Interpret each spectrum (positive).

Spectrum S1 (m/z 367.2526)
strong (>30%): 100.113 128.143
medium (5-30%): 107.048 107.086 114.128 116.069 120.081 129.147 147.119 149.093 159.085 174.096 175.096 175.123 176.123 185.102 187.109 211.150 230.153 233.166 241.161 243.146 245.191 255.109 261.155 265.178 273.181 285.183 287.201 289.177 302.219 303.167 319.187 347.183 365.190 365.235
By mass alone: 128.143 C8H18N+, 120.081 C8H10N+, 114.128 C7H16N+, 107.086 C8H11+. Often a marker: 120.081 (phenylalanine immonium); isomers are possible. Retention time: 230 s.

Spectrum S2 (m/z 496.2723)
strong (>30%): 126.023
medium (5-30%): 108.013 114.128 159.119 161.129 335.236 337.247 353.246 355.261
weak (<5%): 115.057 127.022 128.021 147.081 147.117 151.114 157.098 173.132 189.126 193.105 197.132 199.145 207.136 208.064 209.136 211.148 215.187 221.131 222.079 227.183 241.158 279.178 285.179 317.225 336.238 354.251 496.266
Ion formula probably C26H42NO6S+. Confidence 0.83. Retention time: 254 s.
Peak formulas, by exact mass: 114.128: C7H16N+ | 126.023: C2H8NO3S+ | 208.064: C7H14NO4S+ | 211.148: C16H19+ | 335.236: C24H31O+ | 353.246: C24H33O2+

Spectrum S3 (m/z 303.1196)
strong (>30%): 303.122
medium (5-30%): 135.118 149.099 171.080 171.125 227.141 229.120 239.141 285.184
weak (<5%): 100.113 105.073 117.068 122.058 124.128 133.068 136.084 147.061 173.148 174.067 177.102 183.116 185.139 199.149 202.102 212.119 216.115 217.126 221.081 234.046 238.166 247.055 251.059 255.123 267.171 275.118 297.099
Ion formula probably C15H20NaO5+. Retention time: 252 s.

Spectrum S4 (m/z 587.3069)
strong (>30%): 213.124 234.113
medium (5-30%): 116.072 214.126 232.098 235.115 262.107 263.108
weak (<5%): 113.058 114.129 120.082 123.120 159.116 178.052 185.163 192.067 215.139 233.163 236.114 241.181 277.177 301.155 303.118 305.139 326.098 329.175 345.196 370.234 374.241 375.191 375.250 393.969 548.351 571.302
Ion formula probably C30H43N4O8+. This ion alone may not settle the call. Confidence 0.86. Retention time: 240 s.
Peak formulas, by exact mass: 213.124: C10H17N2O3+ | 232.098: C13H14NO3+ | 234.113: C13H16NO3+

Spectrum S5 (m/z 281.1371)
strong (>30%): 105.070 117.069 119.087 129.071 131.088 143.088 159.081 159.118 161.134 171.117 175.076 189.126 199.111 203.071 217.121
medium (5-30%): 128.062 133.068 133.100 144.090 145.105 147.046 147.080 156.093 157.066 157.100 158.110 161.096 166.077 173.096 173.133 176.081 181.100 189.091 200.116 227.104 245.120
Neutral losses: CH2O2 + H2O to 217.121. By mass alone: 173.133 C13H17+, 171.117 C13H15+, 159.118 C12H15+, 129.071 C10H9+, 105.070 C8H9+. Retention time: 237 s.

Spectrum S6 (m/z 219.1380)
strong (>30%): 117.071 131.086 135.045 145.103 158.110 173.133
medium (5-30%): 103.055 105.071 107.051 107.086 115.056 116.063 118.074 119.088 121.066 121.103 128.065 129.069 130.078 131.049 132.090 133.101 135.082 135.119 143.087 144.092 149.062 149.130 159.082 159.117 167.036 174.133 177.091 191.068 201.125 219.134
C14H19O2+; most likely C14H18O2 as [M+H]+. No structure assigned. Confidence 0.77. Retention time: 232 s.
Peak formulas, by exact mass: 103.055: C8H7+ | 105.071: C8H9+ | 107.086: C8H11+ | 116.063: C9H8+• | 117.071: C9H9+ | 121.066: C8H9O+ loss of C6H10O | 129.069: C10H9+ loss of C4H10O2 | 130.078: C10H10+• | 131.049: C9H7O+ loss of C5H12O | 131.086: C10H11+ loss of C4H8O2 | 133.101: C10H13+ loss of C4H6O2 | 135.045: C8H7O2+ loss of C6H12 | 158.110: C12H14+• | 159.117: C12H15+ loss of C2H4O2 | 173.133: C13H17+ loss of CH2O2 | 177.091: C11H13O2+ loss of C3H6

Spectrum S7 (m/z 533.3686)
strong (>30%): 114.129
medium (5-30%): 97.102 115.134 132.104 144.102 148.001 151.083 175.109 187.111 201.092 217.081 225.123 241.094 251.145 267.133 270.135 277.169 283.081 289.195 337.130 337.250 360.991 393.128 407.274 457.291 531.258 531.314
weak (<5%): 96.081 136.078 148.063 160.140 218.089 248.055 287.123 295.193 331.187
By mass alone: 114.129 C7H16N+, 97.102 C7H13+. Retention time: 248 s.

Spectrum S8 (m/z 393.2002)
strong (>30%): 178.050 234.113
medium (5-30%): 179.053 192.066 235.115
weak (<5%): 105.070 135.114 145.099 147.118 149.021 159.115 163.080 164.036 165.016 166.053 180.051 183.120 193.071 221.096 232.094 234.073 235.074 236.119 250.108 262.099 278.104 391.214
Ion formula probably C20H29N2O6+. Confidence 0.66. Retention time: 239 s.
Peak formulas, by exact mass: 178.050: C9H8NO3+ | 192.066: C10H10NO3+ | 234.113: C13H16NO3+

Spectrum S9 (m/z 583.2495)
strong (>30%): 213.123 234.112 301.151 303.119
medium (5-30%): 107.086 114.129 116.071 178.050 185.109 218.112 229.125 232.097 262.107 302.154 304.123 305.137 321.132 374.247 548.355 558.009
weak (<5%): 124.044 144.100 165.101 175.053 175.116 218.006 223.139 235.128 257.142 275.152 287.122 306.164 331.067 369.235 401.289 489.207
The ion is C30H40NaO10+. This scan alone may not settle the call. Retention time: 239 s.

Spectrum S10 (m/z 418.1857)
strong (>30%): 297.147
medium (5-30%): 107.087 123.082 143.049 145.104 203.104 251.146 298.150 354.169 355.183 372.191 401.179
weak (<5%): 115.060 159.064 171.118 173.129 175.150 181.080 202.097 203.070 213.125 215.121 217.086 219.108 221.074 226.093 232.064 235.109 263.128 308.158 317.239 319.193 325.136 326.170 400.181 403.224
Ion formula probably C22H28NO7+. This scan alone may not settle the call. Retention time: 236 s.

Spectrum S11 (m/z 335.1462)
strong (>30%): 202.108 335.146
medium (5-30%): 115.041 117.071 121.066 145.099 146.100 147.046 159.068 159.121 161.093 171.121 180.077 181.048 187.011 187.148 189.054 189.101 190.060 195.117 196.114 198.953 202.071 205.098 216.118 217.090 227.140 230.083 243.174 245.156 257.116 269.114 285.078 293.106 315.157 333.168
The ion is C16H24NaO6+. This ion alone may not settle the call. Retention time: 236 s.

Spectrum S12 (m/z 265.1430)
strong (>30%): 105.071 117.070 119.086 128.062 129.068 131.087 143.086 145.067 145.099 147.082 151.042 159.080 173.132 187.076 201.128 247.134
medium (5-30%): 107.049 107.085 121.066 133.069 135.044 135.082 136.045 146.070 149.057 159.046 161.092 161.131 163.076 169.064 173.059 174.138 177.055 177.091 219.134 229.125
C15H21O4+; most likely C15H20O4 as [M+H]+. No structure assigned. Confidence 0.82. Retention time: 256 s.
Peak formulas, by exact mass: 107.049: C7H7O+ | 107.085: C8H11+ | 117.070: C9H9+ | 119.086: C9H11+ | 128.062: C10H8+• | 131.087: C10H11+ | 135.044: C8H7O2+ | 143.086: C11H11+ | 147.082: C10H11O+ | 159.080: C11H11O+ | 163.076: C10H11O2+ | 169.064: C12H9O+ loss of C3H12O3 | 177.055: C10H9O3+ loss of C5H12O | 177.091: C11H13O2+ loss of C4H8O2 | 187.076: C12H11O2+ loss of C3H10O2 | 201.128: C14H17O+ loss of CH2O2 + H2O | 247.134: C15H19O3+ loss of H2O

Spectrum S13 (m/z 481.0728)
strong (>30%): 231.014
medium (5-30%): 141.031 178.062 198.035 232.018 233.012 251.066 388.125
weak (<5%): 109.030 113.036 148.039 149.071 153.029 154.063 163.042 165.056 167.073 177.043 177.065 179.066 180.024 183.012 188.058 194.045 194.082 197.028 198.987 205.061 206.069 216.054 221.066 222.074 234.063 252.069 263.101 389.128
C20H21N2O8S2+; most likely C20H20N2O8S2 as [M+H]+. No structure assigned. Confidence 0.81. Retention time: 246 s.
Peak formulas, by exact mass: 141.031: C5H5N2O3+ | 178.062: C10H10O3+• | 233.012: C8H9O6S+ | 251.066: C11H11N2O5+
Possible structures for C20H20N2O8S2 [M+H]+ (probability): Gliovirin, COc1ccc(C2SSC34CC56OC5C=CC(O)C6ON3C(=O)C2NC4=O)c(O)c1OC, p=18% | COc1ccc(C2SC3NC(=O)C4(CC56OC5C=CC(O)C6ON4C3=O)S2)c(O)c1OC, p=6% | other, p=76%

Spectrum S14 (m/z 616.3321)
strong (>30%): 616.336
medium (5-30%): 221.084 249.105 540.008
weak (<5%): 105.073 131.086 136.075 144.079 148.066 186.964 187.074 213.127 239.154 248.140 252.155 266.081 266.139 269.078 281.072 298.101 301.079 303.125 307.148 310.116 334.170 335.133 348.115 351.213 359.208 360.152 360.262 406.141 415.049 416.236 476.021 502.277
C29H47N5NaO8+; most likely C29H47N5O8 as [M+Na]+. No structure assigned. This ion alone may not settle the call. Confidence 0.76. Retention time: 258 s.
Peak formulas, by exact mass: 131.086: C10H11+ | 136.075: C8H10NO+ | 144.079: C8H11NNa+ | 187.074: C10H9N3O+• | 213.127: C15H17O+ | 221.084: C13H9N4+ | 249.105: C7H18N2NaO6+ | 252.155: C9H22N3O5+ | 303.125: C18H15N4O+ | 334.170: C10H25N5NaO6+ | 335.133: C13H20N4NaO5+ | 616.336: C29H47N5NaO8+ precursor

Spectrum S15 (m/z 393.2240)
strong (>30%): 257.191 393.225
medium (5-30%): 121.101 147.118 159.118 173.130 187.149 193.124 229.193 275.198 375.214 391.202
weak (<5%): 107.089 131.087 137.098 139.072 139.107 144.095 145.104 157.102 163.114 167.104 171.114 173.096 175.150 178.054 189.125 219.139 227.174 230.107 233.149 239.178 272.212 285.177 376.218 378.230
C20H34NaO6+; most likely C20H34O6 as [M+Na]+. No structure assigned. Confidence 0.75. Retention time: 245 s.
Peak formulas, by exact mass: 121.101: C9H13+ | 157.102: C12H13+ | 167.104: C8H16NaO2+ | 173.096: C12H13O+ | 187.149: C14H19+ | 189.125: C11H18NaO+ | 219.139: C14H19O2+ | 257.191: C18H25O+ | 275.198: C16H28NaO2+ | 375.214: C20H32NaO5+ loss of H2O | 393.225: C20H34NaO6+ precursor
Possible structures for C20H34O6 [M+Na]+ (probability): grayanotoxin III, CC1(O)CC23CC(O)C4(O)C(CC(O)C4(C)C)C(C)(O)C2CCC1C3O, p=17% | CC1(O)CC23CC1CCC2C(C)(O)C1CC(O)C(C)(C)C1(O)C(O)C3O, p=4% | CC1(O)C2CCC3(O)CC2(CC(O)C2(O)C1CC(O)C2(C)C)CC3(C)O, p=4% | CC1CCC2C(C)(CO)C(O)CCC2(C)C12CCC(CO)(CC(=O)O)O2, p=3% | other, p=72%

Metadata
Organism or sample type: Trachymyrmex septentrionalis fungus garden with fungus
MS platform: maXis
Run details: method: C18 reverse phase, ESI positive, maXis Q-TOF; strain: JKS1884; material: fungus garden; extract: dichloromethane-methanol 2:1
Project: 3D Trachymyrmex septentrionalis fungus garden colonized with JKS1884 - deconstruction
